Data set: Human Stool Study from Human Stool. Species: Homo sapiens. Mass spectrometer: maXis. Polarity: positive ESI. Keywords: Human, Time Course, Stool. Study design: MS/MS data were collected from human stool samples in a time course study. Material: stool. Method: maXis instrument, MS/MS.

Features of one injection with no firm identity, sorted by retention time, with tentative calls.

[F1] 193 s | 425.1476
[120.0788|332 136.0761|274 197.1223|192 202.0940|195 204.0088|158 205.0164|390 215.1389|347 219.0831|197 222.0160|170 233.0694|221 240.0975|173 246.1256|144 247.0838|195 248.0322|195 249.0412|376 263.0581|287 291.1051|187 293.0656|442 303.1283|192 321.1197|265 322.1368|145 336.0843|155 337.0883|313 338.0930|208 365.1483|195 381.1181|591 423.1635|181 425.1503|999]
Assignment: Unassigned.

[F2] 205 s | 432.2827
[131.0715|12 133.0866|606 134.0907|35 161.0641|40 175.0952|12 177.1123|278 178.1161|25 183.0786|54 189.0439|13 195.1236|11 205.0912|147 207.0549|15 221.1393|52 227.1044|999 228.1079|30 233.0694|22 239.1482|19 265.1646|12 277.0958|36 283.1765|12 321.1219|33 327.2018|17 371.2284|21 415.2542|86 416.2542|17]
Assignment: Fragments: 227.1044 C15H15O2+, 133.0866 C6H13O3+. Tentatively Nonaethylene glycol, OCCOCCOCCOCCOCCOCCOCCOCCOCCO (C18H38O10, [M+NH4]+). Class: Organooxygen compounds. Confidence 0.68.
Candidates for C18H38O10 [M+NH4]+, with the chance of each: Nonaethylene glycol, OCCOCCOCCOCCOCCOCCOCCOCCOCCO, p=68% | not listed, p=32%

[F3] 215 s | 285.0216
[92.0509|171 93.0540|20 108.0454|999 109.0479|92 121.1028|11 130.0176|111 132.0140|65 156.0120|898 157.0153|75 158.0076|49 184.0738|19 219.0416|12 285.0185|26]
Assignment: [M+H]+ of C10H9ClN4O2S, probably Sulfachloropyridazine, Nc1ccc(S(=O)(=O)Nc2ccc(Cl)nn2)cc1. Confidence 0.84.
Candidates for C10H9ClN4O2S [M+H]+, with the chance of each: Sulfachloropyridazine, Nc1ccc(S(=O)(=O)Nc2ccc(Cl)nn2)cc1, p=84% | Sulfaclozine, Nc1ccc(S(=O)(=O)Nc2cncc(Cl)n2)cc1, p=6% | not listed, p=10%

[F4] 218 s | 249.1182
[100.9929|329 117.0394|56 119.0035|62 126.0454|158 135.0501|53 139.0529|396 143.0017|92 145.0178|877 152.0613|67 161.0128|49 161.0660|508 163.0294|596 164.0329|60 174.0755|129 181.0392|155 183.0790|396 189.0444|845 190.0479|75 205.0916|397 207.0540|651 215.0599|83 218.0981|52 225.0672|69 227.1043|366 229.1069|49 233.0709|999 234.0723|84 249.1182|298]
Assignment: Probably not a sample metabolite as such: calcium adduct ion, CaC10H24NOCl+. Confidence 0.53.

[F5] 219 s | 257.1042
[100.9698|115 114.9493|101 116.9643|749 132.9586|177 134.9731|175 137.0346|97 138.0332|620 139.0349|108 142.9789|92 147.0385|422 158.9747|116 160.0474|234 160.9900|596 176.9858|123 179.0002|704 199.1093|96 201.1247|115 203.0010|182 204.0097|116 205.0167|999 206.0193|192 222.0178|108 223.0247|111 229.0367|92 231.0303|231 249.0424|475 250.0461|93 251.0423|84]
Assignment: Likely metal adduct ion. Confidence 0.71.

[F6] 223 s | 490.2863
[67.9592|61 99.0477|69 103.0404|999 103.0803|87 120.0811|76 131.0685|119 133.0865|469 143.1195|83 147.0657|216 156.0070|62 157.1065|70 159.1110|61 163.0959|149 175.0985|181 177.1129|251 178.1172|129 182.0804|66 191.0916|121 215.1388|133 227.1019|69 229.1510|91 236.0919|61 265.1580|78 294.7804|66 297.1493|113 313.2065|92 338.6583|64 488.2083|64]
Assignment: Ion formula probably C20H44NO12+. This ion alone may not settle the call. Confidence 0.75.

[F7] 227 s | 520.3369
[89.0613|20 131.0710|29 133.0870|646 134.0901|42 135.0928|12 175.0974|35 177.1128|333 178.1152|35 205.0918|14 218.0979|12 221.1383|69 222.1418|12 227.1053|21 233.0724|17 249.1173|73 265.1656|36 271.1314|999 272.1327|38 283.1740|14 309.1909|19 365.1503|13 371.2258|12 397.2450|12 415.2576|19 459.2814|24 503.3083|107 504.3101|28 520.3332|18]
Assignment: Mass differences fit NH3 to 503.3083. [M+NH4]+ of C22H46O12, probably undecaethylene glycol, OCCOCCOCCOCCOCCOCCOCCOCCOCCOCCOCCO. This scan alone may not settle the call. Confidence 0.78.
Candidates for C22H46O12 [M+NH4]+, with the chance of each: undecaethylene glycol, OCCOCCOCCOCCOCCOCCOCCOCCOCCOCCOCCO, p=78% | not listed, p=22%

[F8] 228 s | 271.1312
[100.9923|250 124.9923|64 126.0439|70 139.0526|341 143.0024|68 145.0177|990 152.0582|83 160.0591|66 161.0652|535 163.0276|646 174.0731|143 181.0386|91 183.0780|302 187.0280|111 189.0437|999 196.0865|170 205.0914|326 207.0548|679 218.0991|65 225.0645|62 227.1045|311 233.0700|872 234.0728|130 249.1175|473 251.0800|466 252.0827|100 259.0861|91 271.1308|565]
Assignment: Probably not a sample metabolite as such: calcium adduct ion, CaC9H24N2O3Na+. Confidence 0.55.

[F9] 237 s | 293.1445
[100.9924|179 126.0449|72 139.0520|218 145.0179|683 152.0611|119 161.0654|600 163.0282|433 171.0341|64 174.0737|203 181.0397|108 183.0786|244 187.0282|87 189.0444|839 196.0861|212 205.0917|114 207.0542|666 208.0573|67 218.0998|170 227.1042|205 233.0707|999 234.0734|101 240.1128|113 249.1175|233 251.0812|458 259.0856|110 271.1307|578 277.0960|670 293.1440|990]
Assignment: Probably not a sample metabolite as such: calcium adduct ion, CaC15H25O3+. Confidence 0.55.

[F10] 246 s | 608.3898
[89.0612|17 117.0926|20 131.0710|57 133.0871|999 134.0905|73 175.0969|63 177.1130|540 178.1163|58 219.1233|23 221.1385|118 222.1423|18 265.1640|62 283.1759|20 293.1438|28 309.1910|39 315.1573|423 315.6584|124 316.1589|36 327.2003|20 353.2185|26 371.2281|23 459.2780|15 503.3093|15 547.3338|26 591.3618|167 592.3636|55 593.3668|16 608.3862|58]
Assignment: Mass differences fit NH3 to 591.3618. [M+NH4]+ of C26H54O14, probably HO-PEG13-OH, OCCOCCOCCOCCOCCOCCOCCOCCOCCOCCOCCOCCOCCO. Confidence 0.74.
Candidates for C26H54O14 [M+NH4]+, with the chance of each: HO-PEG13-OH, OCCOCCOCCOCCOCCOCCOCCOCCOCCOCCOCCOCCOCCO, p=74% | not listed, p=26%

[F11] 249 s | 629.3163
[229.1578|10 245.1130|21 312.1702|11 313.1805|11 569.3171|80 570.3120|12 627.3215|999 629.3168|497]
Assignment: Ion formula probably C26H54KO14+. This ion alone may not settle the call. Much of the strong signal is not assigned to this ion.

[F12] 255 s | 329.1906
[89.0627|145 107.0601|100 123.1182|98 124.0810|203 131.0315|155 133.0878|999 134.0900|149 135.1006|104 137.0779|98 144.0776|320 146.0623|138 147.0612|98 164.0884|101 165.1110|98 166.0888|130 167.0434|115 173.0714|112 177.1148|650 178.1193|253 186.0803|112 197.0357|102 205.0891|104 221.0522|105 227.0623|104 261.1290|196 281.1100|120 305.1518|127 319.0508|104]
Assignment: Mass differences fit C5H8 to 261.1290. Small ions: 135.1006 C6H15O3+, 123.1182 C9H15+.

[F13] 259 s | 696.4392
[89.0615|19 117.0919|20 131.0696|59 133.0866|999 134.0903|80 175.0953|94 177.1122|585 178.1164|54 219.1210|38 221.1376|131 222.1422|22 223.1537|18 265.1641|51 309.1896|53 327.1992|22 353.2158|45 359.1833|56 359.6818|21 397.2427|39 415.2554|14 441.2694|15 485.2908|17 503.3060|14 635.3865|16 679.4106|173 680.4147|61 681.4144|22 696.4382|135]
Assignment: Mass differences fit NH3 to 679.4106. Fragments: 679.4106 C30H63O16+, 177.1122 C8H17O4+, 133.0866 C6H13O3+. Tentatively HO-PEG15-OH, OCCOCCOCCOCCOCCOCCOCCOCCOCCOCCOCCOCCOCCOCCOCCO (C30H62O16, [M+NH4]+). Confidence 0.70.
Candidates for C30H62O16 [M+NH4]+, with the chance of each: HO-PEG15-OH, OCCOCCOCCOCCOCCOCCOCCOCCOCCOCCOCCOCCOCCOCCOCCO, p=70% | not listed, p=30%

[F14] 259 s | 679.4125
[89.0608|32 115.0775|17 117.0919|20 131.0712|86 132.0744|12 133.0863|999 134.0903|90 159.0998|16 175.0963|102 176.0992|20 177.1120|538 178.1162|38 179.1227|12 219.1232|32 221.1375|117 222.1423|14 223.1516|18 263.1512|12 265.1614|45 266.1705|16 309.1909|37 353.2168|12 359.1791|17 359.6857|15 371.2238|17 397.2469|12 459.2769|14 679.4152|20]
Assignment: Ion formula probably C30H63O16+. Class: Organooxygen compounds. Confidence 0.74.

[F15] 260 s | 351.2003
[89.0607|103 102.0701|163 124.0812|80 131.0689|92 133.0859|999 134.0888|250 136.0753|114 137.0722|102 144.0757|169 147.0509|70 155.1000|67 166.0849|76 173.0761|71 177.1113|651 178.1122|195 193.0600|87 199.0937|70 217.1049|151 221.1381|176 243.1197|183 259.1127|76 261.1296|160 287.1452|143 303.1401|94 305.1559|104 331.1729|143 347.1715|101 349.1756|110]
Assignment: Mass differences fit C2H6O to 305.1559. Small ions: 89.0607 C4H9O2+.
